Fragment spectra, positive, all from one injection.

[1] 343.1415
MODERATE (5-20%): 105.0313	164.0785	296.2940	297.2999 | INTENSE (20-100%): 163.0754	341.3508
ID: Mass differences fit C6H12O6 to 163.0754. Ranked ion formulas (unconfirmed): C17H19N4O4+, score 0.17. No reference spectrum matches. Eluted at 6.1 min.

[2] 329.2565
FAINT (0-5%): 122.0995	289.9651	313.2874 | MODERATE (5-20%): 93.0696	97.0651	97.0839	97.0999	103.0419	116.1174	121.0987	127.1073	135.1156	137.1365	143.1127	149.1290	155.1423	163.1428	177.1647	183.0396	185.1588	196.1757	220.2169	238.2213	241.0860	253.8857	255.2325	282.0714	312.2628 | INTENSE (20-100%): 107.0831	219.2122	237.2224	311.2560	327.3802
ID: Fragments with one fitting formula: 163.1428 C7H19N2O2+, 116.1174 C5H14N3+, 97.0999 C7H13+. Ranked ion formulas (unconfirmed): C21H33N2O+, score 0.10. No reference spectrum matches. Eluted at 6.7 min.

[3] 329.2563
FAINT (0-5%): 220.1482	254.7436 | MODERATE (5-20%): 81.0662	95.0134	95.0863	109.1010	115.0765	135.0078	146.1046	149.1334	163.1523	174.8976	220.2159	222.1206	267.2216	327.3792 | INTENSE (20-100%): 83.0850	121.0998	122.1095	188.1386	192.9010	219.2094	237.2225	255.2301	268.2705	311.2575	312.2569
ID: Fragments with one fitting formula: 149.1334 C11H17+, 95.0863 C7H11+, 83.0850 C6H11+. Formula: undetermined. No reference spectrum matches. Eluted at 6.7 min.

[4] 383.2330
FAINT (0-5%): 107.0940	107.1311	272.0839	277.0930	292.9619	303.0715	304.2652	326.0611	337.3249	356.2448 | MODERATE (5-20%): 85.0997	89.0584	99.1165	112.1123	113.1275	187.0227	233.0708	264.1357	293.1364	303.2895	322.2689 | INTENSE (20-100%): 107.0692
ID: Fragments with one fitting formula: 112.1123 C7H14N+, 107.0692 C4H11O3+, 99.1165 C7H15+, 89.0584 C4H9O2+, 85.0997 C6H13+. Formula: undetermined. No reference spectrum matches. Eluted at 6.8 min.

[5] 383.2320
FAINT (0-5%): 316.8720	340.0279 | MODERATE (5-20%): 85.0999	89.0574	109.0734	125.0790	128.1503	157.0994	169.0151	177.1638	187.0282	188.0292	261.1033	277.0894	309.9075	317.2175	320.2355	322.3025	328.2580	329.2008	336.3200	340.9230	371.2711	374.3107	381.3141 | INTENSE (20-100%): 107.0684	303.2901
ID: Mass differences fit 3 H2O to 329.2008. Fragments with one fitting formula: 85.0999 C6H13+. Formula: undetermined. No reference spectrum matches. Eluted at 6.9 min.

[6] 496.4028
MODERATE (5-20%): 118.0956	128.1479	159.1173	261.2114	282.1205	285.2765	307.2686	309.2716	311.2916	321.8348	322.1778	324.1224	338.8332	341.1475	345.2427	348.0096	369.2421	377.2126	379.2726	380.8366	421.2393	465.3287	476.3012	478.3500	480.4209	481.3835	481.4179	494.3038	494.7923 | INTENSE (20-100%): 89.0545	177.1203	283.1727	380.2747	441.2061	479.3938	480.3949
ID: Tentative composition C29H54NO5+. Some main peaks are unassigned, so the spectrum may be mixed. Eluted at 7.4 min.

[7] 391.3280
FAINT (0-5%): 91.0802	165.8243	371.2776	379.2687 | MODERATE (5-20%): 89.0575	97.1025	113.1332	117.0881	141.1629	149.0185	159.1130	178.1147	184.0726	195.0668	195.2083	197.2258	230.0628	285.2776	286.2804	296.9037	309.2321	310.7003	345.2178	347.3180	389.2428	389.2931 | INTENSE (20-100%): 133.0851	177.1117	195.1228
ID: Fragments with one fitting formula: 141.1629 C10H21+, 113.1332 C8H17+, 97.1025 C7H13+. Formula: undetermined. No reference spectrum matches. Eluted at 7.4 min.

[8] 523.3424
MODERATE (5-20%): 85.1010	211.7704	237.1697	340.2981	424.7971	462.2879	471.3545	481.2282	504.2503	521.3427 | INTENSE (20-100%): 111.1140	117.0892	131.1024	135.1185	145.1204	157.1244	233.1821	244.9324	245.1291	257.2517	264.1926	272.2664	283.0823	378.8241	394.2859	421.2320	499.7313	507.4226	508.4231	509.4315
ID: Fragments with one fitting formula: 157.1244 C9H17O2+, 135.1185 C10H15+, 85.1010 C6H13+. Formula: undetermined. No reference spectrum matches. Eluted at 7.8 min.

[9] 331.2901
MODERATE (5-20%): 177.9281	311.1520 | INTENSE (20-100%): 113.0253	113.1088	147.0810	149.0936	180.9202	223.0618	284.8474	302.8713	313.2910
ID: Fragments with one fitting formula: 113.1088 C6H13N2+, 113.0253 C5H5O3+. Formula: undetermined. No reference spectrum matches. Eluted at 8.1 min.

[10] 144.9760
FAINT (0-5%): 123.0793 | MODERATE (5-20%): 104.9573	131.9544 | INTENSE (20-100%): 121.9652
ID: Reads as inorganic or metal-containing ion. This scan alone may not settle the call. Estimated probability 0.76. Eluted at 9.3 min.

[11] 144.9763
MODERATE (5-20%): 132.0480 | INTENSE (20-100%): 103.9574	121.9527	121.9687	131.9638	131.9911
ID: Reads as inorganic or metal-containing ion. This scan alone may not settle the call. Estimated probability 0.72. Eluted at 9.4 min.

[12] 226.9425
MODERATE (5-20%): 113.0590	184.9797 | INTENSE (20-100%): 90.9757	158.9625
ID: Reads as inorganic or metal-containing ion. This scan alone may not settle the call. Estimated probability 0.75. Eluted at 9.9 min.

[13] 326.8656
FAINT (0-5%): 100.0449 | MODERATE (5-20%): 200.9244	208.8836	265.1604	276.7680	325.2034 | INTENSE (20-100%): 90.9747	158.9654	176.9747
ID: Reads as inorganic or metal-containing ion. This scan alone may not settle the call. Estimated probability 0.69. Eluted at 9.9 min.

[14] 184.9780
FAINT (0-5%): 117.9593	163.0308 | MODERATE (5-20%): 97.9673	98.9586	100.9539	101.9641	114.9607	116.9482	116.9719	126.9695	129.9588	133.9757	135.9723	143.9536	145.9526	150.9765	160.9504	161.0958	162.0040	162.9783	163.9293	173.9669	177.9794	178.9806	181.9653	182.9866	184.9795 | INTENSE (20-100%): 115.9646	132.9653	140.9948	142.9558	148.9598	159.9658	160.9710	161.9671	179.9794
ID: Reads as inorganic or metal-containing ion. This scan alone may not settle the call. Estimated probability 0.78. Eluted at 10.0 min.

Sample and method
Organism: Homo sapiens
Instrument: maXis
Material: facial skin swab
Method: C18 reverse phase, ESI positive, maXis
Extract: ethanol-water 1:1
Clinical group: healthy
Study: Shiseido skin samples
Repository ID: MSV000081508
